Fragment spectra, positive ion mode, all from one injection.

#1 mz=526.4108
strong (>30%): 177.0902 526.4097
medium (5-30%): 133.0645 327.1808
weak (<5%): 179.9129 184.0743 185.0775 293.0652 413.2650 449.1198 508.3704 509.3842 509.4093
Tentative formulas, best first: C30H56NO6+ (74% of fragment height). If C30H56NO6+: main product ions: 327.1808 C17H27O6+, 177.0902 C11H13O2+, 133.0645 C9H9O+. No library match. RT 4.3 min.

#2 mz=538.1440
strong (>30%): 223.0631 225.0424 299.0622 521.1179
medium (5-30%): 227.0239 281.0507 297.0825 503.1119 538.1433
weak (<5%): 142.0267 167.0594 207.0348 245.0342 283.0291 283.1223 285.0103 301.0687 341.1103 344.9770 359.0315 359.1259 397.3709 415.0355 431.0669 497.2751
Reads as siloxane background ion. Estimated probability 0.95. RT 4.4 min.

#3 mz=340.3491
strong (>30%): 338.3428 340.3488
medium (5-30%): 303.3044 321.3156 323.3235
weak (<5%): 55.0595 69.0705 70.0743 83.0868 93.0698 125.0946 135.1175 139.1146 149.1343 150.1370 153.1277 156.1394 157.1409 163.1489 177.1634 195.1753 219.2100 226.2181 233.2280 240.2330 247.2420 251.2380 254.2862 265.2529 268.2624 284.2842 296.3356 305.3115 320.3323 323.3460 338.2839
The ion is C22H44NO+. Likely class: Fatty Acyls. The selected precursor is its M+2 isotope peak. Estimated probability 0.92. RT 4.5 min.

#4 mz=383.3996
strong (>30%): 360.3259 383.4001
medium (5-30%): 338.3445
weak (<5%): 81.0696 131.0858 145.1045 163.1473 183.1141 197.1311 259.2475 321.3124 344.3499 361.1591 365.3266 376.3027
Best ion formula, uncertain: C24H51N2O+. A better scan would help confirm this. RT 4.5 min.

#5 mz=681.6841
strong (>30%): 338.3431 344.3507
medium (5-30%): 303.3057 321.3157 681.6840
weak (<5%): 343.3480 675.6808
Tentative formulas, best first: C43H89N2O3+ (93% of fragment height). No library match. RT 4.5 min.

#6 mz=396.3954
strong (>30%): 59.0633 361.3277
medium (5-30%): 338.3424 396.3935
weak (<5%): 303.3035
Best ion formula, uncertain: C24H50N3O+. Another ion of the same compound would help confirm this. Some main peaks are unassigned, so the spectrum may be mixed. RT 4.6 min.

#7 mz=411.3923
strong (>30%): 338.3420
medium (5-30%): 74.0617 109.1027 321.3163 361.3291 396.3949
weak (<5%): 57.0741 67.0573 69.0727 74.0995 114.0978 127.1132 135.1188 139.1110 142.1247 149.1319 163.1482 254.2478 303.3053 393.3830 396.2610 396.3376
Best ion formula, uncertain: C25H51N2O2+. Estimated probability 0.62. RT 4.6 min.
Peaks:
  338.3420: C22H44NO+ (loss of C3H7NO)
  321.3163: C22H41O+ (loss of C3H10N2O)
  303.3053: C22H39+
  109.1027: C8H13+
  74.0617: C3H8NO+

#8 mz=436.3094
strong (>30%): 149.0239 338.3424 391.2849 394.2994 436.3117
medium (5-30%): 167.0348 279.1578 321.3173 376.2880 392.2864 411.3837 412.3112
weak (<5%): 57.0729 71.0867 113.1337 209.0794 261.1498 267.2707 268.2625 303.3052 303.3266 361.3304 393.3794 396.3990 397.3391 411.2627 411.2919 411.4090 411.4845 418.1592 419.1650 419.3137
Losses from the precursor: C2H2O to 394.2994, CH3NO to 391.2849, C2H4O2 to 376.2880. Tentative formulas, best first: C22H46NO5S+ (67% of fragment height). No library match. RT 4.6 min.

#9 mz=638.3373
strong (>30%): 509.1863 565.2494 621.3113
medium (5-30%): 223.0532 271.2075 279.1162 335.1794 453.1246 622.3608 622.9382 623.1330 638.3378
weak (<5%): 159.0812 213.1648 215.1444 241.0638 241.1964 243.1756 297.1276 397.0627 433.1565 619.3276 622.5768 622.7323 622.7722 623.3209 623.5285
Best ion formula, uncertain: C33H54NO7P2+. Estimated probability 0.59. RT 4.7 min.
Peaks:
  638.3378: C33H54NO7P2+ precursor
  621.3113: C33H51O7P2+ (loss of NH3)
  565.2494: C29H43O7P2+ (loss of C4H11N)
  509.1863: C25H35O7P2+
  453.1246: C21H27O7P2+
  397.0627: C17H19O7P2+
  271.2075: C19H27O+
  215.1444: C15H19O+
Ranked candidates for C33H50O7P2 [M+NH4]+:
  CC(C)(C)c1ccc(OP2OCC3(CO2)COP(=O)(Oc2ccc(C(C)(C)C)cc2C(C)(C)C)OC3)c(C(C)(C)C)c1 (39%)
  not listed (61%)

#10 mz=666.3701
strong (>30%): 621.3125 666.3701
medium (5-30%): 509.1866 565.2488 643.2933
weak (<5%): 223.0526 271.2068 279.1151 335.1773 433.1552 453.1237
Losses from the precursor: C2H7N to 621.3125. Tentative formulas, best first: C31H56NO14+ (91% of fragment height). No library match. RT 4.7 min.

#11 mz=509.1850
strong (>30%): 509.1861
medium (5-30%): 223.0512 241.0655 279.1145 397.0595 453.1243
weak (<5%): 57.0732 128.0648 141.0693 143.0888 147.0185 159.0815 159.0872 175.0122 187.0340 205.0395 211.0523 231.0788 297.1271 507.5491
Reads as metal adduct ion. Estimated probability 0.66. RT 4.8 min.

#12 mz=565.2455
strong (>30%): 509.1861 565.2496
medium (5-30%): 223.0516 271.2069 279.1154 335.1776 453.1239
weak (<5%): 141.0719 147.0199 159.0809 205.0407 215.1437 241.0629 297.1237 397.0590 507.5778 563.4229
Best ion formula, uncertain: C29H43O7P2+. Estimated probability 0.58. RT 4.8 min.
Peaks:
  565.2496: C29H43O7P2+ precursor
  509.1861: C25H35O7P2+ (loss of C4H8)
  453.1239: C21H27O7P2+
  397.0590: C17H19O7P2+
  271.2069: C19H27O+

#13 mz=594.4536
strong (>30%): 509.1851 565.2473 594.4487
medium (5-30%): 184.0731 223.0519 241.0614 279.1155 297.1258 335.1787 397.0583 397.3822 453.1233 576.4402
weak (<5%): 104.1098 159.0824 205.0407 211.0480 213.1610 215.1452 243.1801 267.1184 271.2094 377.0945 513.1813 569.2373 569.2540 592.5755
Best ion formula, uncertain: C31H65NO7P+. Some main peaks are unassigned, so the spectrum may be mixed. RT 4.8 min.

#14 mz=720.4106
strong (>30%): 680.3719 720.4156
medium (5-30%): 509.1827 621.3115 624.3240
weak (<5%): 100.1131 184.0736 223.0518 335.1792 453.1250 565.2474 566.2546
Tentative formulas, best first: C35H63NO12P+ (96% of fragment height). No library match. RT 4.8 min.

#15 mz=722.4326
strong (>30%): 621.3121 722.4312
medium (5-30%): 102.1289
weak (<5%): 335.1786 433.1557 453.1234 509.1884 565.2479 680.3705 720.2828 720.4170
By mass alone: 102.1289 C6H16N+. Tentative formulas, best first: C35H64NO14+ (87% of fragment height). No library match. RT 4.8 min.

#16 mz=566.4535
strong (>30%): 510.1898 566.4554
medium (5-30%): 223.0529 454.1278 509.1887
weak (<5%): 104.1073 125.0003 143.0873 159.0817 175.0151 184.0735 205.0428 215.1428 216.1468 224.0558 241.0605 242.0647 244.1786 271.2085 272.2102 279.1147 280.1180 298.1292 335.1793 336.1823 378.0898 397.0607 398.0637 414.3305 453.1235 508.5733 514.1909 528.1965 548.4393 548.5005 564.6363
Best ion formula, uncertain: C30H65NO6P+. RT 4.8 min.

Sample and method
Organism or sample type: Mus musculus
Sample: material: plasma; time: 10 months; treatment: maternal Mediterranean high-fat diet, no BPA
Data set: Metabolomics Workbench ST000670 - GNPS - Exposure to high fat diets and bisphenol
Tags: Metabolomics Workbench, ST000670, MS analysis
